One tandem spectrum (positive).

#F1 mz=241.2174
83.0864 100 C6H11+
69.0708 88 C5H9+
97.1019 73 C7H13+
57.0709 53 C4H9+
71.0866 51 C5H11+
241.2166 44 C15H29O2+ (precursor)
95.0863 39 C7H11+
225.0438 35
111.1175 35 C8H15+
55.0552 35 C4H7+
121.1017 32 C9H13+
85.1021 29 C6H13+
81.0708 28 C6H9+
223.0633 24
109.1020 14 C8H13+
101.0606 13 C5H9O2+
107.0862 12 C8H11+
67.0554 10 C5H7+
223.2064 9 C15H27O+ (H2O lost)
123.0810 9 C8H11O+
111.0445 9
163.1501 8
Call: Likely formula C15H28O2 ([M+H]+, ion C15H29O2+). Observed at 19.7 min.
Ranked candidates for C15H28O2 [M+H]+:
  [(Z)-tetradec-7-enyl] formate, CCCCCCC=CCCCCCCOC=O, p=0.17
  other, p=0.83

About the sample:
Source: Mus musculus
Acquired on: Q-Exactive
Preparation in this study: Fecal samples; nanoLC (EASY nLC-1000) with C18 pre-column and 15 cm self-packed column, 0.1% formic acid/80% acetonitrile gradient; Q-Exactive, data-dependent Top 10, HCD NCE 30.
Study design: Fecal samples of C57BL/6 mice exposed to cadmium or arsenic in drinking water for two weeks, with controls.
Material: feces
Method: nanoLC Q-Exactive positive DDA
Time: 2 weeks exposure
Strain: C57BL/6
Medium: drinking water
Dataset: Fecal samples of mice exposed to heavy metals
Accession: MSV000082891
